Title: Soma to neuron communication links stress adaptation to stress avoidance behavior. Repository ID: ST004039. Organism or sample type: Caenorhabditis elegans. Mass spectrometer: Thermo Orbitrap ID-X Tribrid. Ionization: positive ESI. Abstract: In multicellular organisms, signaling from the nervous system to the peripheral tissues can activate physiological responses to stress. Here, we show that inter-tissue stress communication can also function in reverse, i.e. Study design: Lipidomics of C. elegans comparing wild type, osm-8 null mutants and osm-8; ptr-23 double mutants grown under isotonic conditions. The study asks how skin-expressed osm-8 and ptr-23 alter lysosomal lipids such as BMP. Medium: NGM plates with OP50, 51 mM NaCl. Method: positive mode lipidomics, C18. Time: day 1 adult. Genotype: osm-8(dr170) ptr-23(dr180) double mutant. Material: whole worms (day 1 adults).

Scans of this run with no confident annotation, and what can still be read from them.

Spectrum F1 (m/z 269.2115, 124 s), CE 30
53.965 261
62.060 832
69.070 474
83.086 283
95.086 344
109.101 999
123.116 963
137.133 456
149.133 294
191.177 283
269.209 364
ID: Ion formula probably C16H29O3+. The spectrum may be mixed.
Peak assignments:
  269.209 C16H29O3+ (precursor)
  149.133 C11H17+
  137.133 C10H17+
  123.116 C9H15+
  109.101 C8H13+
  95.086 C7H11+
  83.086 C6H11+
  69.070 C5H9+

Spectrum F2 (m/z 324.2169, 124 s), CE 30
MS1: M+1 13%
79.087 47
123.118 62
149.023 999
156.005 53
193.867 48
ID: Ion formula probably C18H30NO4+.
Peak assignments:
  149.023 C8H5O3+

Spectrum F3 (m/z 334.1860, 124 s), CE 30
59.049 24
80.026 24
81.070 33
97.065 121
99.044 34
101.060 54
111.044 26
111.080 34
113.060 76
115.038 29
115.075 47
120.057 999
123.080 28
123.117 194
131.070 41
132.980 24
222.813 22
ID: Ion formula probably C15H28NO7+. A better scan would help confirm this. The spectrum may be mixed.
Peak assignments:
  131.070 C6H11O3+
  123.117 C9H15+
  120.057 C8H8O+•
  115.075 C6H11O2+
  113.060 C6H9O2+
  101.060 C5H9O2+
  97.065 C6H9O+

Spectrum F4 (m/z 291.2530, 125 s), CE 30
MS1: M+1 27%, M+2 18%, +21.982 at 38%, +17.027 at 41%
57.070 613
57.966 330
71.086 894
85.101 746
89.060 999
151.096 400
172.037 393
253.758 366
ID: [M+H]+ of C16H34O4; probably 2-[2-(2-decoxyethoxy)ethoxy]ethanol, CCCCCCCCCCOCCOCCOCCO or a near isomer.
Ranked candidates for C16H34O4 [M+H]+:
  2-[2-(2-decoxyethoxy)ethoxy]ethanol, CCCCCCCCCCOCCOCCOCCO (0.70)
  2-[2-[2-(8-methylnonoxy)ethoxy]ethoxy]ethanol, CC(C)CCCCCCCOCCOCCOCCO (0.03)
  other (0.27)
Peak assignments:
  151.096 C6H15O4+
  85.101 C6H13+
  71.086 C5H11+
  57.070 C4H9+

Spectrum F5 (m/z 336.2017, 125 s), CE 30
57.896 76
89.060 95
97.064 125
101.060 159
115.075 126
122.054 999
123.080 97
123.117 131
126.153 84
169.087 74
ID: The ion is C15H30NO7+. A better scan would help confirm this. Some main peaks are unassigned, so the spectrum may be mixed. The spectrum may be mixed.

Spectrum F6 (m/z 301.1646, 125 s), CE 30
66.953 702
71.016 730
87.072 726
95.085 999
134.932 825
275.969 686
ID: Ion formula probably C15H25O6+. A better scan would help confirm this. The spectrum may be mixed.

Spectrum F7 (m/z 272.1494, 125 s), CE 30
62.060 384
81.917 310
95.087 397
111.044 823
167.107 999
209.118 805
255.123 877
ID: Ion formula probably C13H22NO5+. The spectrum may be mixed.
Peak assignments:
  255.123 C13H19O5+ (loss of NH3)
  167.107 C10H15O2+
  111.044 C6H7O2+

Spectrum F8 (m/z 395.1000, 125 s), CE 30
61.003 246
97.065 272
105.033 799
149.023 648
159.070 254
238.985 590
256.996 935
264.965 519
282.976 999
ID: Fragments with one fitting formula: 97.065 C6H9O+. Tentative formulas, best first: C18H20ClN2O6+ (score 0.46, explains 82%). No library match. The spectrum may be mixed.

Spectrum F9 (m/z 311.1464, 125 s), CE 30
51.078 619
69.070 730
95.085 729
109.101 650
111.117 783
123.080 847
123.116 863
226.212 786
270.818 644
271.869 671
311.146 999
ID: Ion formula probably C14H24NaO6+. This ion alone may not settle the call. The spectrum may be mixed.
Peak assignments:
  311.146 C14H24NaO6+ (precursor)
  123.116 C9H15+
  123.080 C8H11O+
  111.117 C8H15+
  109.101 C8H13+
  95.085 C7H11+
  69.070 C5H9+

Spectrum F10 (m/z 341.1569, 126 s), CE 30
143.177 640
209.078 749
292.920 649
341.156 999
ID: Ion formula probably C15H26NaO7+. This ion alone may not settle the call. The spectrum may be mixed.

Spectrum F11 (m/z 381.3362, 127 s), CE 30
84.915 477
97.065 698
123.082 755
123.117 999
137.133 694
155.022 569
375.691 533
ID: Ion formula probably C24H45O3+. The spectrum may be mixed.
Ranked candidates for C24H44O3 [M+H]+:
  1-octadeca-8,11-dienoxy-3-prop-2-enoxypropan-2-ol, C=CCOCC(O)COCCCCCCCC=CCC=CCCCCCC (0.08)
  [(1Z)-2-ethoxybuta-1,3-dienyl] octadecanoate, C=CC(=COC(=O)CCCCCCCCCCCCCCCCC)OCC (0.03)
  CCCCCCCCCCC=CCC=CCCCC(C)C1OCC(CO)O1 (0.03)
  other (0.86)
Peak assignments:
  137.133 C10H17+
  123.117 C9H15+
  97.065 C6H9O+

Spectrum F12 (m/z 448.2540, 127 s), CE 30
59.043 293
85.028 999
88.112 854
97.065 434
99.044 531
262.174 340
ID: The ion is C21H38NO9+. A better scan would help confirm this. The spectrum may be mixed.
Peak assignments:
  99.044 C5H7O2+
  97.065 C6H9O+
  88.112 C5H14N+
  85.028 C4H5O2+

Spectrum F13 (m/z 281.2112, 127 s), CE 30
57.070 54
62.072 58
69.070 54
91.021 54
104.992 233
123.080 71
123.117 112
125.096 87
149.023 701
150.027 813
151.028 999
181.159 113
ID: Fragments with one fitting formula: 125.096 C8H13O+, 123.117 C9H15+, 123.080 C8H11O+, 69.070 C5H9+, 57.070 C4H9+. Formula: undetermined. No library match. The spectrum may be mixed.

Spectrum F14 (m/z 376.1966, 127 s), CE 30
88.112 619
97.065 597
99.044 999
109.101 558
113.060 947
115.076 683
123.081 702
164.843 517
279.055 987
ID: Ion formula probably C17H30NO8+. The spectrum may be mixed.
Peak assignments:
  123.081 C8H11O+
  115.076 C6H11O2+
  113.060 C6H9O2+
  109.101 C8H13+
  99.044 C5H7O2+
  97.065 C6H9O+
  88.112 C5H14N+

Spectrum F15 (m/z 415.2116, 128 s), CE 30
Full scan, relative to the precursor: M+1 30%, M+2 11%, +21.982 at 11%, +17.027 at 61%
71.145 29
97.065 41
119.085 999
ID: The ion is C24H31O6+. A better scan would help confirm this.
Ranked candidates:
  Schizandrin, COc1cc2c(c(OC)c1OC)-c1c(cc(OC)c(OC)c1OC)CC(C)(O)C(C)C2 as [M+H-H2O]+ (0.23)
  Dimethyldibenzylidene sorbitol, Cc1ccc(C2OC3COC(c4ccc(C)c(C)c4)OC3C(C(O)CO)O2)cc1C as [M+H]+ (0.05)
  CCc1ccc(C2OC3COC(c4ccc(CC)cc4)OC3C(C(O)CO)O2)cc1 as [M+H]+ (0.03)
  other (0.69)
Peak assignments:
  119.085 C9H11+
  97.065 C6H9O+

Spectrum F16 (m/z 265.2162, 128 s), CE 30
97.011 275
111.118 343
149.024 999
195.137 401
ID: Ion formula probably C17H29O2+. A better scan would help confirm this. Some main peaks are unassigned, so the spectrum may be mixed. The spectrum may be mixed.

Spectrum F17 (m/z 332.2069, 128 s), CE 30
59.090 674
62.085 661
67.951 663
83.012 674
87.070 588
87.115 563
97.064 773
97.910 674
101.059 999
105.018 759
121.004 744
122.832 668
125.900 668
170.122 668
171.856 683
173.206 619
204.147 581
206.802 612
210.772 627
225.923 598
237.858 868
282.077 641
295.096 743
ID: Ion formula probably C16H30NO6+. A better scan would help confirm this. Some main peaks are unassigned, so the spectrum may be mixed. The spectrum may be mixed.

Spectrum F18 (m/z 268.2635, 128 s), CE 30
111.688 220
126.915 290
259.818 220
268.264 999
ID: The ion is C17H34NO+. A better scan would help confirm this. The spectrum may be mixed.

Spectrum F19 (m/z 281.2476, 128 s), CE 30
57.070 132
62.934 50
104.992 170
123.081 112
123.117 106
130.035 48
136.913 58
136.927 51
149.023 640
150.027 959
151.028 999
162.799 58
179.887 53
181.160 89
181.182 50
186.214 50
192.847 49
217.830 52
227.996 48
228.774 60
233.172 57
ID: Ion formula probably C18H33O2+. A better scan would help confirm this. Some main peaks are unassigned, so the spectrum may be mixed. The spectrum may be mixed.
